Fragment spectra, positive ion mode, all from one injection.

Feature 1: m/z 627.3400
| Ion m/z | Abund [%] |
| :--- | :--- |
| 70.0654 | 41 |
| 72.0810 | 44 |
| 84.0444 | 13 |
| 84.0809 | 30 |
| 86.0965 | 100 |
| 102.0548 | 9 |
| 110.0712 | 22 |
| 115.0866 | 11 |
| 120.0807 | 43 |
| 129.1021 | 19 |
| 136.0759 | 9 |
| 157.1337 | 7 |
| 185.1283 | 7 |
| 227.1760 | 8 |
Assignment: By mass alone: 157.1337 C8H17N2O+, 136.0759 C8H10NO+, 120.0807 C8H10N+, 115.0866 C5H11N2O+, 110.0712 C5H8N3+, 102.0548 C4H8NO2+, 86.0965 C5H12N+, 84.0809 C5H10N+, 84.0444 C4H6NO+, 72.0810 C4H10N+, 70.0654 C4H8N+. Often a marker: 120.0807 (phenylalanine immonium), 110.0712 (histidine immonium), 86.0965 (leucine or isoleucine immonium); isomers are possible. No formula scored well. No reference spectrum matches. Observed at 3.8 min.

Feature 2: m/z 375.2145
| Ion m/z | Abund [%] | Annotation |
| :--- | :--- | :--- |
| 57.0703 | 4 | C4H9+ |
| 81.0701 | 3 | C6H9+ |
| 95.0858 | 2 | C7H11+ |
| 96.0889 | 3 |  |
| 134.1043 | 2 |  |
| 160.0188 | 2 |  |
| 161.1308 | 2 |  |
| 209.1290 | 4 |  |
| 235.0941 | 26 | C11H16NaO4+ loss of C9H16O |
| 293.1865 | 7 |  |
| 302.1855 | 11 | C17H27NaO3+• |
| 356.2672 | 11 |  |
| 357.2734 | 3 |  |
| 375.2146 | 100 | precursor |
Assignment: Best ion formula, uncertain: C20H32NaO5+. This scan alone may not settle the call. Observed at 5.3 min.
Possible structures for C20H32O5 [M+Na]+ (probability): Thromboxane A2, CCCCCC(O)C=CC1OC2CC(O2)C1CC=CCCCC(=O)O, p=12%; CC1CCC2C(C)(CO)C(O)CCC2(C)C12CCC1(COC(=O)C1)O2, p=3%; not listed, p=85%

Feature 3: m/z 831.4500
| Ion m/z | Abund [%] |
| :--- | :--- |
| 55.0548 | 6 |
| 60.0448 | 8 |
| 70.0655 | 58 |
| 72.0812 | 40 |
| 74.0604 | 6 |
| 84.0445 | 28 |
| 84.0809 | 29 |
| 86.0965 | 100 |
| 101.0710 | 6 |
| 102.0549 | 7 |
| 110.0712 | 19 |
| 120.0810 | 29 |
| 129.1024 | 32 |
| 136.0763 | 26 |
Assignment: By mass alone: 136.0763 C8H10NO+, 120.0810 C8H10N+, 110.0712 C5H8N3+, 102.0549 C4H8NO2+, 101.0710 C4H9N2O+, 86.0965 C5H12N+, 84.0809 C5H10N+, 84.0445 C4H6NO+, 74.0604 C3H8NO+, 72.0812 C4H10N+, 70.0655 C4H8N+, 60.0448 C2H6NO+, 55.0548 C4H7+. Often a marker: 136.0763 (tyrosine immonium), 120.0810 (phenylalanine immonium), 110.0712 (histidine immonium); isomers are possible. No formula scored well. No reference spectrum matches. Observed at 5.8 min.

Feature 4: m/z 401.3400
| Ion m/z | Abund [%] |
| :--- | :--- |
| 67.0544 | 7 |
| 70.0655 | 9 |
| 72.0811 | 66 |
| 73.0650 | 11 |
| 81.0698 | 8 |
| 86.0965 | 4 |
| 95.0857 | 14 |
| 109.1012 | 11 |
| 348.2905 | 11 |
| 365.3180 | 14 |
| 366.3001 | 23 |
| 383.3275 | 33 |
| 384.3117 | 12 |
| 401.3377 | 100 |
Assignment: By mass alone: 109.1012 C8H13+, 95.0857 C7H11+, 86.0965 C5H12N+, 81.0698 C6H9+, 73.0650 C4H9O+, 72.0811 C4H10N+, 70.0655 C4H8N+, 67.0544 C5H7+. No formula scored well. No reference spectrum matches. Observed at 4.2 min.

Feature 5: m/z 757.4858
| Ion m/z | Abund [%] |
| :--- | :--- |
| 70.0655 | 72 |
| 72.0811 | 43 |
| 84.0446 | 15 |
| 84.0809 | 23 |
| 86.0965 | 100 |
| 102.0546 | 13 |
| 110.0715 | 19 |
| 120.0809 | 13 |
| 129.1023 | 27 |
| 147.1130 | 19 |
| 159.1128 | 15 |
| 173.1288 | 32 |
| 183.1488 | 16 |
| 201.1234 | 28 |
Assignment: By mass alone: 173.1288 C8H17N2O2+, 159.1128 C7H15N2O2+, 147.1130 C6H15N2O2+, 120.0809 C8H10N+, 110.0715 C5H8N3+, 102.0546 C4H8NO2+, 86.0965 C5H12N+, 84.0809 C5H10N+, 84.0446 C4H6NO+, 72.0811 C4H10N+, 70.0655 C4H8N+. Often a marker: 110.0715 (histidine immonium), 86.0965 (leucine or isoleucine immonium), 84.0809 (lysine or pipecolate immonium); isomers are possible. No formula scored well. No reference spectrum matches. Observed at 3.0 min.

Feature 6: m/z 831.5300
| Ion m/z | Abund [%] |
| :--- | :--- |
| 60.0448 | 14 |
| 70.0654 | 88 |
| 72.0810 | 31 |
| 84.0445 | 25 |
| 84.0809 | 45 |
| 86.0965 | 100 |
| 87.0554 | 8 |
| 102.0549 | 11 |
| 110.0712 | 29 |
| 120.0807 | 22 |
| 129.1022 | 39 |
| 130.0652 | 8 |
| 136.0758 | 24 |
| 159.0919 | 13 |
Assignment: By mass alone: 159.0919 C10H11N2+, 136.0758 C8H10NO+, 130.0652 C9H8N+, 120.0807 C8H10N+, 110.0712 C5H8N3+, 102.0549 C4H8NO2+, 87.0554 C3H7N2O+, 86.0965 C5H12N+, 84.0809 C5H10N+, 84.0445 C4H6NO+, 72.0810 C4H10N+, 70.0654 C4H8N+, 60.0448 C2H6NO+. Often a marker: 136.0758 (tyrosine immonium), 120.0807 (phenylalanine immonium), 110.0712 (histidine immonium); isomers are possible. No formula scored well. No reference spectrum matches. Observed at 4.5 min.

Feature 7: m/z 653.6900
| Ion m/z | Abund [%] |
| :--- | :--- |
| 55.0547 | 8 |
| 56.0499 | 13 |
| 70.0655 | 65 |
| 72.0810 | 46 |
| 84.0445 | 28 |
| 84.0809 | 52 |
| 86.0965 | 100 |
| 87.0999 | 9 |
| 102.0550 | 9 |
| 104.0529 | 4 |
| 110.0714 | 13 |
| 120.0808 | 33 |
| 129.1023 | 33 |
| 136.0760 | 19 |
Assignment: By mass alone: 136.0760 C8H10NO+, 120.0808 C8H10N+, 110.0714 C5H8N3+, 102.0550 C4H8NO2+, 86.0965 C5H12N+, 84.0809 C5H10N+, 84.0445 C4H6NO+, 72.0810 C4H10N+, 70.0655 C4H8N+, 56.0499 C3H6N+, 55.0547 C4H7+. Often a marker: 136.0760 (tyrosine immonium), 120.0808 (phenylalanine immonium), 86.0965 (leucine or isoleucine immonium); isomers are possible. Formula candidates: C42H89N2O2+ 0.47. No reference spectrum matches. Observed at 4.3 min.

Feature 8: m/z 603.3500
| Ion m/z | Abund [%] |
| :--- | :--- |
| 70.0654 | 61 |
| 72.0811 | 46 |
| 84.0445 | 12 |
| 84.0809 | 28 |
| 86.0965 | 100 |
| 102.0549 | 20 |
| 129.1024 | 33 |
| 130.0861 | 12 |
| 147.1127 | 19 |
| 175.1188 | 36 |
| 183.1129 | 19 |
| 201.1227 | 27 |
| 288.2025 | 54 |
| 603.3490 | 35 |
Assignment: By mass alone: 147.1127 C6H15N2O2+, 130.0861 C6H12NO2+, 102.0549 C4H8NO2+, 86.0965 C5H12N+, 84.0809 C5H10N+, 84.0445 C4H6NO+, 72.0811 C4H10N+, 70.0654 C4H8N+. Often a marker: 86.0965 (leucine or isoleucine immonium), 84.0809 (lysine or pipecolate immonium), 70.0654 (proline immonium); isomers are possible. No formula scored well. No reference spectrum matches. Observed at 2.1 min.

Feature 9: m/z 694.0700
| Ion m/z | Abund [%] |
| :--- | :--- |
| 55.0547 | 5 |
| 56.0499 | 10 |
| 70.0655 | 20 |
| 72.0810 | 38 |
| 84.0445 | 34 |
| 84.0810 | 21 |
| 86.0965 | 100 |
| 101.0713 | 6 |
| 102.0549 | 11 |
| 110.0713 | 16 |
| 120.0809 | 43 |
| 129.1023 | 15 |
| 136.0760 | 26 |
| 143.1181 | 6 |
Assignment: By mass alone: 143.1181 C7H15N2O+, 136.0760 C8H10NO+, 120.0809 C8H10N+, 110.0713 C5H8N3+, 102.0549 C4H8NO2+, 101.0713 C4H9N2O+, 86.0965 C5H12N+, 84.0810 C5H10N+, 84.0445 C4H6NO+, 72.0810 C4H10N+, 70.0655 C4H8N+, 56.0499 C3H6N+, 55.0547 C4H7+. Often a marker: 136.0760 (tyrosine immonium), 120.0809 (phenylalanine immonium), 110.0713 (histidine immonium); isomers are possible. No formula scored well. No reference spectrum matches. Observed at 5.3 min.

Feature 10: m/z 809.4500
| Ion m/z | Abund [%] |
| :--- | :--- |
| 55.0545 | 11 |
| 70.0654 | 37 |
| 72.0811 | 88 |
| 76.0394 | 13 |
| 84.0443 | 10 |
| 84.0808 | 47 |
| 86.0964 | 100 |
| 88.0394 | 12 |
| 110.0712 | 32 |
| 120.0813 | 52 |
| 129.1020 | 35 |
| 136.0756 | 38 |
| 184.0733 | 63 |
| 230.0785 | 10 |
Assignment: By mass alone: 136.0756 C8H10NO+, 120.0813 C8H10N+, 110.0712 C5H8N3+, 88.0394 C3H6NO2+, 86.0964 C5H12N+, 84.0808 C5H10N+, 84.0443 C4H6NO+, 76.0394 C2H6NO2+, 72.0811 C4H10N+, 70.0654 C4H8N+, 55.0545 C4H7+. Often a marker: 136.0756 (tyrosine immonium), 120.0813 (phenylalanine immonium), 110.0712 (histidine immonium); isomers are possible. No formula scored well. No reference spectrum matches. Observed at 6.3 min.

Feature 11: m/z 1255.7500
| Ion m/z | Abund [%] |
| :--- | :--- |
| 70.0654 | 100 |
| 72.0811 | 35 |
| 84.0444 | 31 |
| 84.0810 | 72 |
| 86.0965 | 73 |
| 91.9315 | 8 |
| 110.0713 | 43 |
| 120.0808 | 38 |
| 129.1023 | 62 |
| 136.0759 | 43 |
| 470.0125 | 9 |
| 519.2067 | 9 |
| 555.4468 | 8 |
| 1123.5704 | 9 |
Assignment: By mass alone: 136.0759 C8H10NO+, 120.0808 C8H10N+, 110.0713 C5H8N3+, 86.0965 C5H12N+, 84.0810 C5H10N+, 84.0444 C4H6NO+, 72.0811 C4H10N+, 70.0654 C4H8N+. Often a marker: 136.0759 (tyrosine immonium), 120.0808 (phenylalanine immonium), 110.0713 (histidine immonium); isomers are possible. No formula scored well. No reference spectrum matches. Observed at 4.1 min.

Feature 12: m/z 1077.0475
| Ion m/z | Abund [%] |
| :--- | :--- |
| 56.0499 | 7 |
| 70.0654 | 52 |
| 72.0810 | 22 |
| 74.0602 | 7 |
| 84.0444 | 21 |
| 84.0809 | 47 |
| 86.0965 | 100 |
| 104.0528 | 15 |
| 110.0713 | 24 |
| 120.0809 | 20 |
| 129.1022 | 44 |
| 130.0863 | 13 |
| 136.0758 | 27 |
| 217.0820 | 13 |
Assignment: By mass alone: 136.0758 C8H10NO+, 130.0863 C6H12NO2+, 120.0809 C8H10N+, 110.0713 C5H8N3+, 86.0965 C5H12N+, 84.0809 C5H10N+, 84.0444 C4H6NO+, 74.0602 C3H8NO+, 72.0810 C4H10N+, 70.0654 C4H8N+, 56.0499 C3H6N+. Often a marker: 136.0758 (tyrosine immonium), 120.0809 (phenylalanine immonium), 110.0713 (histidine immonium); isomers are possible. No formula scored well. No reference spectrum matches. Observed at 4.0 min.

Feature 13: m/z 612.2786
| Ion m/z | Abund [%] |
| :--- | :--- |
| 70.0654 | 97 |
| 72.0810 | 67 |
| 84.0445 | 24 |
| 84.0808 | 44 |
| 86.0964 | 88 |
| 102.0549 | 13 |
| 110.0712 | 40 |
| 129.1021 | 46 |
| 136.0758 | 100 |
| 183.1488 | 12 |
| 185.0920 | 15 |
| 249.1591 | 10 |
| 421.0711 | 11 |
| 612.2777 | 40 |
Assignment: By mass alone: 136.0758 C8H10NO+, 110.0712 C5H8N3+, 102.0549 C4H8NO2+, 86.0964 C5H12N+, 84.0808 C5H10N+, 84.0445 C4H6NO+, 72.0810 C4H10N+, 70.0654 C4H8N+. Often a marker: 136.0758 (tyrosine immonium), 110.0712 (histidine immonium), 86.0964 (leucine or isoleucine immonium); isomers are possible. No formula scored well. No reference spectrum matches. Observed at 2.2 min.

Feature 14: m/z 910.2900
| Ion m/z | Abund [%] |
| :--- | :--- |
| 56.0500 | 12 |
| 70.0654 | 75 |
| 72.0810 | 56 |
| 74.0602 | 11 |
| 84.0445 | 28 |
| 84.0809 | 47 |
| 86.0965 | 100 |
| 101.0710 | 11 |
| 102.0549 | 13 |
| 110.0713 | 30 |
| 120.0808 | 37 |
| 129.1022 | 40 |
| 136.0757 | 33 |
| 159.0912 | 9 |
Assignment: By mass alone: 159.0912 C10H11N2+, 136.0757 C8H10NO+, 120.0808 C8H10N+, 110.0713 C5H8N3+, 102.0549 C4H8NO2+, 101.0710 C4H9N2O+, 86.0965 C5H12N+, 84.0809 C5H10N+, 84.0445 C4H6NO+, 74.0602 C3H8NO+, 72.0810 C4H10N+, 70.0654 C4H8N+, 56.0500 C3H6N+. Often a marker: 136.0757 (tyrosine immonium), 120.0808 (phenylalanine immonium), 110.0713 (histidine immonium); isomers are possible. No formula scored well. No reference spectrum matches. Observed at 4.7 min.

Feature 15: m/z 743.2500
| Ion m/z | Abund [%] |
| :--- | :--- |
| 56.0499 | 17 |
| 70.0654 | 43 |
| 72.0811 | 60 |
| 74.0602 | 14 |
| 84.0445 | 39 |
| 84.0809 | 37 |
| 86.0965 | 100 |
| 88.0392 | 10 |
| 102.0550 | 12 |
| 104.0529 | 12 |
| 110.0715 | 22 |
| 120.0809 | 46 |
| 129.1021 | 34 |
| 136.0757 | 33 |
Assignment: By mass alone: 136.0757 C8H10NO+, 120.0809 C8H10N+, 110.0715 C5H8N3+, 102.0550 C4H8NO2+, 88.0392 C3H6NO2+, 86.0965 C5H12N+, 84.0809 C5H10N+, 84.0445 C4H6NO+, 74.0602 C3H8NO+, 72.0811 C4H10N+, 70.0654 C4H8N+, 56.0499 C3H6N+. Often a marker: 136.0757 (tyrosine immonium), 120.0809 (phenylalanine immonium), 110.0715 (histidine immonium); isomers are possible. No formula scored well. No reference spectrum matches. Observed at 5.1 min.

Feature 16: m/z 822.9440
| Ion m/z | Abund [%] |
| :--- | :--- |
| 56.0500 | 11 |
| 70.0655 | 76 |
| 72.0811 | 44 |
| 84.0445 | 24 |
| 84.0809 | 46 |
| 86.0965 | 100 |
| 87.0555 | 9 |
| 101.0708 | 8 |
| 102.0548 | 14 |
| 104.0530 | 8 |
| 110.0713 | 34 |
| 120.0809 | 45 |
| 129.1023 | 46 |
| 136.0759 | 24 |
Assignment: By mass alone: 136.0759 C8H10NO+, 120.0809 C8H10N+, 110.0713 C5H8N3+, 102.0548 C4H8NO2+, 101.0708 C4H9N2O+, 87.0555 C3H7N2O+, 86.0965 C5H12N+, 84.0809 C5H10N+, 84.0445 C4H6NO+, 72.0811 C4H10N+, 70.0655 C4H8N+, 56.0500 C3H6N+. Often a marker: 136.0759 (tyrosine immonium), 120.0809 (phenylalanine immonium), 110.0713 (histidine immonium); isomers are possible. No formula scored well. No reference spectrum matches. Observed at 4.3 min.

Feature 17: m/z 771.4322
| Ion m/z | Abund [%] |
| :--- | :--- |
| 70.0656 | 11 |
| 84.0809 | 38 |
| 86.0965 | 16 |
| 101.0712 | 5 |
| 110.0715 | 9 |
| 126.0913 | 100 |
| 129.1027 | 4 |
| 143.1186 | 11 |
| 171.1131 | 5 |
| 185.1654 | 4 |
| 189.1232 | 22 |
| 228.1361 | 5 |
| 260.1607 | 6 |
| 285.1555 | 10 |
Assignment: By mass alone: 171.1131 C8H15N2O2+, 143.1186 C7H15N2O+, 126.0913 C7H12NO+, 110.0715 C5H8N3+, 101.0712 C4H9N2O+, 86.0965 C5H12N+, 84.0809 C5H10N+, 70.0656 C4H8N+. Often a marker: 86.0965 (leucine or isoleucine immonium), 84.0809 (lysine or pipecolate immonium); isomers are possible. No formula scored well. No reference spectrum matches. Observed at 2.2 min.

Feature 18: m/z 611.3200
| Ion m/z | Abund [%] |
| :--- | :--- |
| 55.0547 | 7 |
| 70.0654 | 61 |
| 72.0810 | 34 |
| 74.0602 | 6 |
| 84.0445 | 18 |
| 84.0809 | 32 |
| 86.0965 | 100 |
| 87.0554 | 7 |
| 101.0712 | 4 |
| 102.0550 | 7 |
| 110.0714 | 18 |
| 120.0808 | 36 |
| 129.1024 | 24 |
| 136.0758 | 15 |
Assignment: By mass alone: 136.0758 C8H10NO+, 120.0808 C8H10N+, 110.0714 C5H8N3+, 102.0550 C4H8NO2+, 87.0554 C3H7N2O+, 86.0965 C5H12N+, 84.0809 C5H10N+, 84.0445 C4H6NO+, 74.0602 C3H8NO+, 72.0810 C4H10N+, 70.0654 C4H8N+, 55.0547 C4H7+. Often a marker: 120.0808 (phenylalanine immonium), 110.0714 (histidine immonium), 86.0965 (leucine or isoleucine immonium); isomers are possible. No formula scored well. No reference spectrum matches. Observed at 3.8 min.

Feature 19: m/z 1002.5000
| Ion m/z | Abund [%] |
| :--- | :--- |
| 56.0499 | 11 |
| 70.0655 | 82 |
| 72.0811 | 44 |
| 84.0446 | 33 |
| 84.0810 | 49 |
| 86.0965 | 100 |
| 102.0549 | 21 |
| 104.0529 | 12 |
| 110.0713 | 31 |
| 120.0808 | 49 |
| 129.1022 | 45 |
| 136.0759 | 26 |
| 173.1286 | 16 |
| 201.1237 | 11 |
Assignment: By mass alone: 173.1286 C8H17N2O2+, 136.0759 C8H10NO+, 120.0808 C8H10N+, 110.0713 C5H8N3+, 102.0549 C4H8NO2+, 86.0965 C5H12N+, 84.0810 C5H10N+, 84.0446 C4H6NO+, 72.0811 C4H10N+, 70.0655 C4H8N+, 56.0499 C3H6N+. Often a marker: 136.0759 (tyrosine immonium), 120.0808 (phenylalanine immonium), 110.0713 (histidine immonium); isomers are possible. No formula scored well. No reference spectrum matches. Observed at 4.2 min.

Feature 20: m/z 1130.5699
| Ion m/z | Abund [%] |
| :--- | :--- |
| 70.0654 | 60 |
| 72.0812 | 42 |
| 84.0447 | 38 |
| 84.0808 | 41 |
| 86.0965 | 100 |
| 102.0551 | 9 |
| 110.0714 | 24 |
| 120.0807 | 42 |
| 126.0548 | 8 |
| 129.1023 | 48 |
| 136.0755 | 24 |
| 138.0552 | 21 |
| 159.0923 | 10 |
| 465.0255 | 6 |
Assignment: By mass alone: 159.0923 C10H11N2+, 138.0552 C7H8NO2+, 136.0755 C8H10NO+, 126.0548 C6H8NO2+, 120.0807 C8H10N+, 110.0714 C5H8N3+, 102.0551 C4H8NO2+, 86.0965 C5H12N+, 84.0808 C5H10N+, 84.0447 C4H6NO+, 72.0812 C4H10N+, 70.0654 C4H8N+. Often a marker: 136.0755 (tyrosine immonium), 120.0807 (phenylalanine immonium), 110.0714 (histidine immonium); isomers are possible. No formula scored well. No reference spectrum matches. Observed at 5.2 min.

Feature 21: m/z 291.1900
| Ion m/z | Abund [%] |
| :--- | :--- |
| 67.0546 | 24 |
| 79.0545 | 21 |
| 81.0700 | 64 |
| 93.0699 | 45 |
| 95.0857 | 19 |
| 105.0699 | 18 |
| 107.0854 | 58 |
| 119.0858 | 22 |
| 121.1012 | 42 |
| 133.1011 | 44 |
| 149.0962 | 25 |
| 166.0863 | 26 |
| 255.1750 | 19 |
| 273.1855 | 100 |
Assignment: By mass alone: 133.1011 C10H13+, 121.1012 C9H13+, 119.0858 C9H11+, 107.0854 C8H11+, 105.0699 C8H9+, 95.0857 C7H11+, 93.0699 C7H9+, 81.0700 C6H9+, 79.0545 C6H7+, 67.0546 C5H7+. No formula scored well. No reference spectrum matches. Observed at 4.1 min.

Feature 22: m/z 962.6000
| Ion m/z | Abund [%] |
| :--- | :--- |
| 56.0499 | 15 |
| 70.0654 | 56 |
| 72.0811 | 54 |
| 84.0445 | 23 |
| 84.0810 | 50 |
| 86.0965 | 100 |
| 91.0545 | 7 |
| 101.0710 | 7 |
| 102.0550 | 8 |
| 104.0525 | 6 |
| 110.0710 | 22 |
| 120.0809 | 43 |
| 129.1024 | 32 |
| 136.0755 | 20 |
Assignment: By mass alone: 136.0755 C8H10NO+, 120.0809 C8H10N+, 110.0710 C5H8N3+, 102.0550 C4H8NO2+, 101.0710 C4H9N2O+, 91.0545 C7H7+, 86.0965 C5H12N+, 84.0810 C5H10N+, 84.0445 C4H6NO+, 72.0811 C4H10N+, 70.0654 C4H8N+, 56.0499 C3H6N+. Often a marker: 136.0755 (tyrosine immonium), 120.0809 (phenylalanine immonium), 110.0710 (histidine immonium); isomers are possible. No formula scored well. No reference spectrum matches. Observed at 5.4 min.

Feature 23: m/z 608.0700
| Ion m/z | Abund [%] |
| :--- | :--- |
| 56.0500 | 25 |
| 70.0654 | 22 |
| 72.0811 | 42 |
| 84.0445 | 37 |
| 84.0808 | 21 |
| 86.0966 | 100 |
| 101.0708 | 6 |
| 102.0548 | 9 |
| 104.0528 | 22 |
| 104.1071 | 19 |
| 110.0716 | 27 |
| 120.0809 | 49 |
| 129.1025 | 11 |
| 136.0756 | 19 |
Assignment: By mass alone: 136.0756 C8H10NO+, 120.0809 C8H10N+, 104.1071 C5H14NO+, 102.0548 C4H8NO2+, 101.0708 C4H9N2O+, 86.0966 C5H12N+, 84.0808 C5H10N+, 84.0445 C4H6NO+, 72.0811 C4H10N+, 70.0654 C4H8N+, 56.0500 C3H6N+. Often a marker: 136.0756 (tyrosine immonium), 120.0809 (phenylalanine immonium), 104.1071 (choline); isomers are possible. No formula scored well. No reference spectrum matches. Observed at 5.6 min.

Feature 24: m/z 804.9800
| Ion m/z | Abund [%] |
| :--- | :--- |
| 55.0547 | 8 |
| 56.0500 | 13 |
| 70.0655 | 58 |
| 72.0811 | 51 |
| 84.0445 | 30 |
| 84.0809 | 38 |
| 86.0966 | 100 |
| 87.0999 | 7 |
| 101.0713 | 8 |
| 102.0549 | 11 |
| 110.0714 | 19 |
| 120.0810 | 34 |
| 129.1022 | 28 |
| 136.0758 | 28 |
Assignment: By mass alone: 136.0758 C8H10NO+, 120.0810 C8H10N+, 110.0714 C5H8N3+, 102.0549 C4H8NO2+, 101.0713 C4H9N2O+, 86.0966 C5H12N+, 84.0809 C5H10N+, 84.0445 C4H6NO+, 72.0811 C4H10N+, 70.0655 C4H8N+, 56.0500 C3H6N+, 55.0547 C4H7+. Often a marker: 136.0758 (tyrosine immonium), 120.0810 (phenylalanine immonium), 110.0714 (histidine immonium); isomers are possible. No formula scored well. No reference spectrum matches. Observed at 4.9 min.

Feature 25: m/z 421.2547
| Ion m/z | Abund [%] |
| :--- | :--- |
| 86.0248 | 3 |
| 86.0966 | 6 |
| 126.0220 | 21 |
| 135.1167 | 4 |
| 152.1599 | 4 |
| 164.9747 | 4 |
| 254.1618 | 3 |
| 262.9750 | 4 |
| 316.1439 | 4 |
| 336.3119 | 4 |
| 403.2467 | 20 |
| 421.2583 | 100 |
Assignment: By mass alone: 135.1167 C10H15+, 86.0966 C5H12N+. Often a marker: 86.0966 (leucine or isoleucine immonium); isomers are possible. No formula scored well. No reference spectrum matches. Observed at 4.3 min.

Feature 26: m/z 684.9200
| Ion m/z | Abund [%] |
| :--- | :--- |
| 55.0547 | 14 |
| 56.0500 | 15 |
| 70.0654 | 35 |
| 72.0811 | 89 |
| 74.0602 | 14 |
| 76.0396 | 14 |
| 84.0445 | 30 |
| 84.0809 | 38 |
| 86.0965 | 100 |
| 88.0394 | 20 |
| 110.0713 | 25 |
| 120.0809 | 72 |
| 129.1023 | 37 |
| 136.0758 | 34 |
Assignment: By mass alone: 136.0758 C8H10NO+, 120.0809 C8H10N+, 110.0713 C5H8N3+, 88.0394 C3H6NO2+, 86.0965 C5H12N+, 84.0809 C5H10N+, 84.0445 C4H6NO+, 76.0396 C2H6NO2+, 74.0602 C3H8NO+, 72.0811 C4H10N+, 70.0654 C4H8N+, 56.0500 C3H6N+, 55.0547 C4H7+. Often a marker: 136.0758 (tyrosine immonium), 120.0809 (phenylalanine immonium), 110.0713 (histidine immonium); isomers are possible. No formula scored well. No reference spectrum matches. Observed at 4.9 min.

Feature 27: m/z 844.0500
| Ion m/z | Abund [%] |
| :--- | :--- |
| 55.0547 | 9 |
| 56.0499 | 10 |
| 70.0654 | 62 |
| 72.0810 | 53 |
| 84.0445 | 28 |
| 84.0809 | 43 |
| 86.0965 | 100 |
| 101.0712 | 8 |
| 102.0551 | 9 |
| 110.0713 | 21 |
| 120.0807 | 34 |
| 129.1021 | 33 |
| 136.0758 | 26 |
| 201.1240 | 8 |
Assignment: By mass alone: 136.0758 C8H10NO+, 120.0807 C8H10N+, 110.0713 C5H8N3+, 102.0551 C4H8NO2+, 101.0712 C4H9N2O+, 86.0965 C5H12N+, 84.0809 C5H10N+, 84.0445 C4H6NO+, 72.0810 C4H10N+, 70.0654 C4H8N+, 56.0499 C3H6N+, 55.0547 C4H7+. Often a marker: 136.0758 (tyrosine immonium), 120.0807 (phenylalanine immonium), 110.0713 (histidine immonium); isomers are possible. No formula scored well. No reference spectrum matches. Observed at 4.7 min.

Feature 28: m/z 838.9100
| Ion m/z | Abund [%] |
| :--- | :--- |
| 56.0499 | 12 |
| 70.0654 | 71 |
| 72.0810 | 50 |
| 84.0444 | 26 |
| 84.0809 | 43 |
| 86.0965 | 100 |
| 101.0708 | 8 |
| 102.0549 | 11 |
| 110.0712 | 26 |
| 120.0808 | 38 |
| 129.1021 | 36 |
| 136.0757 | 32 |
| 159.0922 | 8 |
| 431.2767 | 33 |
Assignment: By mass alone: 159.0922 C10H11N2+, 136.0757 C8H10NO+, 120.0808 C8H10N+, 110.0712 C5H8N3+, 102.0549 C4H8NO2+, 101.0708 C4H9N2O+, 86.0965 C5H12N+, 84.0809 C5H10N+, 84.0444 C4H6NO+, 72.0810 C4H10N+, 70.0654 C4H8N+, 56.0499 C3H6N+. Often a marker: 136.0757 (tyrosine immonium), 120.0808 (phenylalanine immonium), 110.0712 (histidine immonium); isomers are possible. No formula scored well. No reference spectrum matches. Observed at 4.7 min.

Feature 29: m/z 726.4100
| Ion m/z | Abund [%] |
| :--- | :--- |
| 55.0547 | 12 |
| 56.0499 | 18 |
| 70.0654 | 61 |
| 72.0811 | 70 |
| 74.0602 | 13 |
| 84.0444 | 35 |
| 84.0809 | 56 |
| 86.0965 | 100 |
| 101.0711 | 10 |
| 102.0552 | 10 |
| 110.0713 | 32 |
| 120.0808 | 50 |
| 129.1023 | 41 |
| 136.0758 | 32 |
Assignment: By mass alone: 136.0758 C8H10NO+, 120.0808 C8H10N+, 110.0713 C5H8N3+, 102.0552 C4H8NO2+, 101.0711 C4H9N2O+, 86.0965 C5H12N+, 84.0809 C5H10N+, 84.0444 C4H6NO+, 74.0602 C3H8NO+, 72.0811 C4H10N+, 70.0654 C4H8N+, 56.0499 C3H6N+, 55.0547 C4H7+. Often a marker: 136.0758 (tyrosine immonium), 120.0808 (phenylalanine immonium), 110.0713 (histidine immonium); isomers are possible. No formula scored well. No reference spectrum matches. Observed at 4.8 min.

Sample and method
Sample origin: Mus musculus
Acquired on: Q Exactive
Study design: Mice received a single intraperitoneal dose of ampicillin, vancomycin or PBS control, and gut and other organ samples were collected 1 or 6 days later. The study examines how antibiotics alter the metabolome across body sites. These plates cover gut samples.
Extract: methanol-water (1:1)
Method: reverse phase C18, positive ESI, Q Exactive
Material: caecum
Title: ABX 3D Mouse Plates 1-16
Keywords: 3DMouse
MassIVE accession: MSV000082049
